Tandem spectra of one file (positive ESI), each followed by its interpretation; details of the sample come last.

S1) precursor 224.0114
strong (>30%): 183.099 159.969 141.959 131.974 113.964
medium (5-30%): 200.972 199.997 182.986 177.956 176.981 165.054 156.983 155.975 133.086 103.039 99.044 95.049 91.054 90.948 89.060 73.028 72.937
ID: Reads as iron adduct ion (FeC7H10N3O2+). Observed at 0.9 min.

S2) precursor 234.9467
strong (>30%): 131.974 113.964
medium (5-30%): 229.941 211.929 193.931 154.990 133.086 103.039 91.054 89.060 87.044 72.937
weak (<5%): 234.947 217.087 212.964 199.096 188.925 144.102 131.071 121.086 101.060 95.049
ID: Reads as iron adduct ion (FeC4H7N2O4S+). Observed at 0.9 min.

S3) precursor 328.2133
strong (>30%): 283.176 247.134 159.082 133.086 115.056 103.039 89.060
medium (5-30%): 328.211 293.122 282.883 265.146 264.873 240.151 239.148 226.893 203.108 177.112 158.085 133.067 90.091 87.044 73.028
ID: Small ions: 133.086 C6H13O3+, 103.039 C4H7O3+, 90.091 C4H12NO+, 89.060 C4H9O2+, 87.044 C4H7O2+, 73.028 C3H5O2+. Often a marker: 133.086 (polyethylene glycol unit), 89.060 (polyethylene glycol unit); isomers are possible. Observed at 0.9 min.

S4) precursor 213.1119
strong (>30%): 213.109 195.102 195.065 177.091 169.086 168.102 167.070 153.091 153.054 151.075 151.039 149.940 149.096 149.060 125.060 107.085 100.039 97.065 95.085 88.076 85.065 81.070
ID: Precursor loses H2O to 195.102, 2 H2O to 177.091, C2H6O to 167.070, C2H4O2 to 153.091. Small ions: 153.054 C8H9O3+, 151.075 C9H11O2+, 149.096 C10H13O+, 125.060 C7H9O2+, 107.085 C8H11+, 97.065 C6H9O+, 95.085 C7H11+, 88.076 C4H10NO+, 85.065 C5H9O+, 81.070 C6H9+. Observed at 0.9 min.

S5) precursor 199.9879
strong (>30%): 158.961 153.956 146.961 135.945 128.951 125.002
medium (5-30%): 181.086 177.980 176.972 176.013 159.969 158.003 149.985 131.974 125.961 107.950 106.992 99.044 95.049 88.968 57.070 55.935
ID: Reads as iron adduct ion (FeC5H8N2O3+). Observed at 0.9 min.

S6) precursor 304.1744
strong (>30%): 113.060 [C6H9O2+ from *CCOC(=O)C(=C)C]
medium (5-30%): 259.165 114.091
weak (<5%): 273.095 241.154
ID: Likely C=C(C)C(=O)OCCOCCOCCOC(=O)C(=C)C (C14H22O6, [M+NH4]+). Observed at 0.9 min.
Candidates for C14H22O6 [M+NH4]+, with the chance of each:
- C=C(C)C(=O)OCCOCCOCCOC(=O)C(=C)C: 0.73
- other: 0.27

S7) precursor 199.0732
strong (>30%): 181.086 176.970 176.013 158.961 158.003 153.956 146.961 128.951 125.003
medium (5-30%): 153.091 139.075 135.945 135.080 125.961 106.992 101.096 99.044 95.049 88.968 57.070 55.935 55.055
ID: Best ion formula, uncertain: C11H12NaO2+. Another ion of the same compound would help confirm this. Some main peaks are unassigned, so the spectrum may be mixed. Observed at 1.0 min.

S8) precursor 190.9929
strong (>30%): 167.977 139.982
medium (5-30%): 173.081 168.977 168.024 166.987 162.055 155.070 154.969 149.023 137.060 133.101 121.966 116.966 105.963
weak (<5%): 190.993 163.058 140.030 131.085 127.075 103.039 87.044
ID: Likely inorganic or metal-containing ion. Observed at 1.0 min.

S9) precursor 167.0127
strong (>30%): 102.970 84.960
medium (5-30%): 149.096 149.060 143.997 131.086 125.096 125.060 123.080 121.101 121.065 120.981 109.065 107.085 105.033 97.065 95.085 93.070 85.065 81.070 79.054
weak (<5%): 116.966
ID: Likely inorganic or metal-containing ion. This scan alone may not settle the call. Observed at 1.0 min.

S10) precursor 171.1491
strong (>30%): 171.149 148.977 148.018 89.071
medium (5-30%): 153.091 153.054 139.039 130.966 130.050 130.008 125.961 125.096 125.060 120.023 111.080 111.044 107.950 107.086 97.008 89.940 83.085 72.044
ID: Best ion formula, uncertain: C9H19N2O+. This scan alone may not settle the call. Some main peaks are unassigned, so the spectrum may be mixed. Observed at 1.0 min.

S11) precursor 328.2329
strong (>30%): 283.175 [C12H27O7+ (C2H7N lost)] 133.086 [C6H13O3+] 103.039 [C4H7O3+] 89.060 [C4H9O2+]
medium (5-30%): 304.900 293.124 282.885 264.872 254.888 247.135 239.149 [C10H23O6+ (C4H11NO lost)] 227.175 177.112 [C8H17O4+] 159.082 115.056 87.044 [C4H7O2+]
weak (<5%): 311.132 226.895 195.123 [C8H19O5+] 147.065 [C6H11O4+] 81.070 [C6H9+] 73.028 [C3H5O2+]
ID: Tentatively CCOCCOCCOCCOCCOCCOCCO (C14H30O7, [M+NH4]+). Observed at 1.0 min.
Candidates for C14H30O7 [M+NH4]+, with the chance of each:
- CCOCCOCCOCCOCCOCCOCCO: 0.56
- other: 0.44

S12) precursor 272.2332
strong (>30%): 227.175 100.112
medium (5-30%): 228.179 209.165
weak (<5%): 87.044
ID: Precursor loses C2H7N to 227.175. Formula candidates: C14H30N3O2+ 0.80. If right, neutral C14H29N3O2, [M+H]+. Under C14H30N3O2+: main product ions: 227.175 C12H23N2O2+, 209.165 C12H21N2O+, 100.112 C6H14N+, 87.044 C4H7O2+. Observed at 1.0 min.

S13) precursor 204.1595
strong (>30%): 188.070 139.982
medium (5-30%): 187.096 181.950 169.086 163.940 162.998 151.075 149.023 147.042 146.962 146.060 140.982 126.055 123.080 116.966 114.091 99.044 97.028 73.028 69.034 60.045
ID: Best ion formula, uncertain: C10H22NO3+. This scan alone may not settle the call. Some main peaks are unassigned, so the spectrum may be mixed. Observed at 1.0 min.

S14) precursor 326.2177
strong (>30%): 326.219 [C14H32NO7+ (precursor)] 299.104 283.111 227.176 175.096 [C8H15O4+] 133.086 [C6H13O3+] 89.060 [C4H9O2+] 87.044 [C4H7O2+]
medium (5-30%): 302.906 284.895 284.295 281.095 263.149 [C12H23O6+ (C2H9NO lost)] 249.086 239.150 209.165 177.112 [C8H17O4+] 164.921 100.112 [C6H14N+] 88.039 [C3H6NO2+] 73.028 [C3H5O2+] 57.070 [C4H9+]
ID: Best ion formula, uncertain: C14H32NO7+. Observed at 1.0 min.

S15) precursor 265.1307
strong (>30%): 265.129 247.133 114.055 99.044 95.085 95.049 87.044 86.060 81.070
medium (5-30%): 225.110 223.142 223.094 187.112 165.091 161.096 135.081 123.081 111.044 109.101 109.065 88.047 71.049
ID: Small ions: 135.081 C9H11O+, 123.081 C8H11O+, 114.055 C5H8NO2+, 109.101 C8H13+, 109.065 C7H9O+, 99.044 C5H7O2+, 95.085 C7H11+, 95.049 C6H7O+, 87.044 C4H7O2+, 86.060 C4H8NO+, 81.070 C6H9+, 71.049 C4H7O+. Formula candidates: C10H22N2O4P+ 0.14. Observed at 1.0 min.

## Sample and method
Source given for the study: built environment
MS platform: Q Exactive
Run details: material: cloth surface swab; setting: research building; method: C18 positive ESI Q Exactive Plus; extract: 50% ethanol; surface location: floor_lab
Project: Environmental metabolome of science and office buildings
Tags: built environment
